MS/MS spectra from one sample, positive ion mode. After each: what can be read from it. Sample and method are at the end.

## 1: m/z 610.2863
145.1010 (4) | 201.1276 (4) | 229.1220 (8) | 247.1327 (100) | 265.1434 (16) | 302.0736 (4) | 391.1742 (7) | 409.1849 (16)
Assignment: C30H44NO12+; most likely C30H40O12 as [M+NH4]+. No structure assigned. Eluted at 309 s.
Peaks:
409.1849 = C21H29O8+
391.1742 = C21H27O7+
265.1434 = C15H21O4+
247.1327 = C15H19O3+
229.1220 = C15H17O2+
201.1276 = C14H17O+
145.1010 = C11H13+

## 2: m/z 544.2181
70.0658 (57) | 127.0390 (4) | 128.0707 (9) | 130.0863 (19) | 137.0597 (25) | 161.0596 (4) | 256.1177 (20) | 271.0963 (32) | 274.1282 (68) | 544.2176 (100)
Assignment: Tentative formulas, best first: C28H34NO10+ (score 0.73, explains 100%). If C28H34NO10+: peaks explained: 274.1282 C12H20NO6+, 271.0963 C16H15O4+, 256.1177 C12H18NO5+, 161.0596 C10H9O2+, 137.0597 C8H9O2+, 127.0390 C6H7O3+. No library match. Eluted at 309 s.

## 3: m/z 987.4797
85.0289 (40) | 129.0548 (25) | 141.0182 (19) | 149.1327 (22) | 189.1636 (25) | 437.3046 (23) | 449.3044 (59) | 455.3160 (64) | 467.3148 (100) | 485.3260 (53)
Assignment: C48H75O21+; most likely C48H74O21 as [M+H]+. No structure assigned. Eluted at 309 s.
Peaks:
485.3260 = C30H45O5+
467.3148 = C30H43O4+
455.3160 = C29H43O4+
449.3044 = C30H41O3+
437.3046 = C29H41O3+
189.1636 = C14H21+
141.0182 = C6H5O4+
129.0548 = C6H9O3+
85.0289 = C4H5O2+

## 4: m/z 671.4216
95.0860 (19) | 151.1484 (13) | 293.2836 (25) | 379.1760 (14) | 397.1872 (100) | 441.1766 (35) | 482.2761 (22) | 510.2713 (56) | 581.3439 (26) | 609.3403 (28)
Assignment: The ion is C32H63O14+. A better scan would help confirm this. Some main peaks are unassigned, so the spectrum may be mixed. Eluted at 314 s.

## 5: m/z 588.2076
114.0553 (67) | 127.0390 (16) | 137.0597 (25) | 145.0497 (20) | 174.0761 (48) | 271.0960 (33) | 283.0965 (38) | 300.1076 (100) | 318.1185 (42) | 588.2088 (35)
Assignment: Tentative composition C29H34NO12+. A better scan would help confirm this. Eluted at 315 s.
Peaks:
588.2088 = precursor
318.1185 = C13H20NO8+
300.1076 = C13H18NO7+
283.0965 = C17H15O4+
271.0960 = C16H15O4+
174.0761 = C7H12NO4+
145.0497 = C6H9O4+
137.0597 = C8H9O2+
127.0390 = C6H7O3+

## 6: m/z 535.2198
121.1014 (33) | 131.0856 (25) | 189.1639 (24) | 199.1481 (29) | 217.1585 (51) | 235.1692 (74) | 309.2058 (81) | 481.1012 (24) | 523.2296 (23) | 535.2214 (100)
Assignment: Tentative composition C27H35O11+. A better scan would help confirm this. Eluted at 316 s.
Peaks:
535.2214 = precursor
309.2058 = C18H29O4+
235.1692 = C15H23O2+
217.1585 = C15H21O+
199.1481 = C15H19+
189.1639 = C14H21+
131.0856 = C10H11+
121.1014 = C9H13+

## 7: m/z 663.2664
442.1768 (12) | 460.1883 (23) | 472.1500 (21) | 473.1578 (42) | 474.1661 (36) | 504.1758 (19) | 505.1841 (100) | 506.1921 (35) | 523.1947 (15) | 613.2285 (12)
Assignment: Tentative composition C34H39N4O10+. Eluted at 318 s.
Peaks:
613.2285 = C33H33N4O8+ (loss of CH6O2)
523.1947 = C29H31O9+
506.1921 = C27H28N3O7+
504.1758 = C27H26N3O7+
474.1661 = C26H24N3O6+
472.1500 = C26H22N3O6+
460.1883 = C26H26N3O5+
442.1768 = C26H24N3O4+

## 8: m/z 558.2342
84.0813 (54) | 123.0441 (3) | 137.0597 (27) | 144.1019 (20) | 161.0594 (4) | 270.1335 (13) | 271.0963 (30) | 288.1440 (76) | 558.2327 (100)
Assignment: Tentative formulas, best first: C29H36NO10+ (score 0.75, explains 98%); C26H40NO10S+ (score 0.10, explains 100%). If C29H36NO10+: assigned ions: 288.1440 C13H22NO6+, 271.0963 C16H15O4+, 270.1335 C13H20NO5+, 161.0594 C10H9O2+, 137.0597 C8H9O2+, 123.0441 C7H7O2+. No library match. Eluted at 319 s.

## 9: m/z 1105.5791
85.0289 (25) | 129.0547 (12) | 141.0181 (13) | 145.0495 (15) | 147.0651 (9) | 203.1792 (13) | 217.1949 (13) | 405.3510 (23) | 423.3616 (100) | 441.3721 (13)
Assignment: C54H89O23+; most likely C54H88O23 as [M+H]+. No structure assigned. Eluted at 320 s.
Peaks:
441.3721 = C30H49O2+
423.3616 = C30H47O+
405.3510 = C30H45+
217.1949 = C16H25+
203.1792 = C15H23+
147.0651 = C6H11O4+
145.0495 = C6H9O4+
141.0181 = C6H5O4+
129.0547 = C6H9O3+
85.0289 = C4H5O2+
Possible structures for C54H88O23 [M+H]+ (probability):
Primulic acid, CC1OC(OC2C(OC3CCC4(C)C(CCC5(C)C4CC=C4C6CC(C)(C)CCC6(CO)C(O)CC45C)C3(C)C)OC(C(=O)O)C(OC3OC(COC4OC(CO)C(O)C(O)C4O)C(O)C(O)C3O)C2O)C(O)C(O)C1O (0.26)
CC1OC(OC2C(OC3OC(CO)C(O)C(O)C3OC3OC(CO)C(O)C(O)C3O)OC(C(=O)OC3CCC4(C)C(CCC5(C)C4CC=C4C6CC(C)(C)CCC6(CO)C(O)CC45C)C3(C)C)C(O)C2O)C(O)C(O)C1O (0.06)
something else (0.68)

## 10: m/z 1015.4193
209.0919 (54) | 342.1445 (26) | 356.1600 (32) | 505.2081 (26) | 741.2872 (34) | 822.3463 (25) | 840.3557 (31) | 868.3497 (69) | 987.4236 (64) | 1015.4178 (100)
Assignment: Tentative composition C53H59N8O13+. Eluted at 321 s.
Peaks:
1015.4178 = precursor
987.4236 = C52H59N8O12+ (loss of CO)
356.1600 = C19H22N3O4+
342.1445 = C18H20N3O4+
209.0919 = C10H13N2O3+

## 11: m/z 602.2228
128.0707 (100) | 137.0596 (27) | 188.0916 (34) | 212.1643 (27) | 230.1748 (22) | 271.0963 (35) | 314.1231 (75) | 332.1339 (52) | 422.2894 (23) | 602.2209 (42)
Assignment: Tentative formulas, best first: C30H36NO12+ (score 0.78, explains 95%). If C30H36NO12+: main product ions: 332.1339 C14H22NO8+, 314.1231 C14H20NO7+, 271.0963 C16H15O4+, 230.1748 C12H24NO3+, 212.1643 C12H22NO2+, 188.0916 C8H14NO4+, 137.0596 C8H9O2+, 128.0707 C6H10NO2+. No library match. Eluted at 321 s.

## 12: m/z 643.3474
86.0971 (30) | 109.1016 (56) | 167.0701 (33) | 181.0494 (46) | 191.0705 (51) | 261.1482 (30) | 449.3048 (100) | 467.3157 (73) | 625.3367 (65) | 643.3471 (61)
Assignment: Losses from the precursor: H2O to 625.3367, C6H8O6 to 467.3157. By mass alone: 109.1016 C8H13+, 86.0971 C5H12N+. Often a marker: 86.0971 (leucine or isoleucine immonium); isomers are possible. No confident formula. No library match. Eluted at 322 s.

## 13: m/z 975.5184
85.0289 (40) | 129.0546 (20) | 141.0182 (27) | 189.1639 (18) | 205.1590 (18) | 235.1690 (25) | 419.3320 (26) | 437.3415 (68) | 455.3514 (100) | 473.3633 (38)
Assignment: [M+H]+ of C48H78O20; a weak lead is CC1OC(OC2C(OC3C(OC4CCC5(C)C(CCC6(C)C5CC=C5C7CC(C)(CO)C(O)C(O)C7(C)CCC56C)C4(C)CO)OC(C(=O)O)C(O)C3O)OC(CO)C(O)C2O)C(O)C(O)C1O or something close to it. Likely class: Prenol lipids. Eluted at 328 s.
Peaks:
473.3633 = C30H49O4+
455.3514 = C30H47O3+
437.3415 = C30H45O2+
419.3320 = C30H43O+
235.1690 = C15H23O2+
205.1590 = C14H21O+
189.1639 = C14H21+
141.0182 = C6H5O4+
129.0546 = C6H9O3+
85.0289 = C4H5O2+

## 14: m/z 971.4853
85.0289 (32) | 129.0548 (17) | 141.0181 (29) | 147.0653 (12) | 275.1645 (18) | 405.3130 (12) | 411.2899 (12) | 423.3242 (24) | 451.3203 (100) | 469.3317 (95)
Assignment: [M+H]+ of C48H74O20; a weak lead is CC1OC(OC2C(OC3C(OC4CCC5(C)C(CCC6(C)C5CC=C5C7CC(C)(C(=O)O)CC(=O)C7(C)CCC56C)C4(C)CO)OC(C(=O)O)C(O)C3O)OC(CO)C(O)C2O)C(O)C(O)C1O or something close to it. Eluted at 330 s.
Peaks:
469.3317 = C30H45O4+
451.3203 = C30H43O3+
423.3242 = C29H43O2+
411.2899 = C27H39O3+
275.1645 = C17H23O3+
147.0653 = C6H11O4+
141.0181 = C6H5O4+
129.0548 = C6H9O3+
85.0289 = C4H5O2+

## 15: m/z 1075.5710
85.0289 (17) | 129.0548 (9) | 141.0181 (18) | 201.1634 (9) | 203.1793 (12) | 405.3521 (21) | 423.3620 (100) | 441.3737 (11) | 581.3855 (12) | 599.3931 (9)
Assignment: Likely CC1OC(OC2CC(C)(C)CC3C4=CCC5C6(C)CCC(OC7OC(C(=O)O)C(O)C(O)C7OC7OC(CO)C(O)C(O)C7OC7OCC(O)C(O)C7O)C(C)(CO)C6CCC5(C)C4(C)CCC23C)C(O)C(O)C1O or a close isomer (C53H86O22, [M+H]+). Eluted at 334 s.
Peaks:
599.3931 = C36H55O7+
441.3737 = C30H49O2+
423.3620 = C30H47O+
405.3521 = C30H45+
203.1793 = C15H23+
201.1634 = C15H21+
141.0181 = C6H5O4+
129.0548 = C6H9O3+
85.0289 = C4H5O2+

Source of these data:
Species: Acmispon argophyllus
MS platform: Orbitrap Fusion
Setting: botanical garden, adult live plants
Data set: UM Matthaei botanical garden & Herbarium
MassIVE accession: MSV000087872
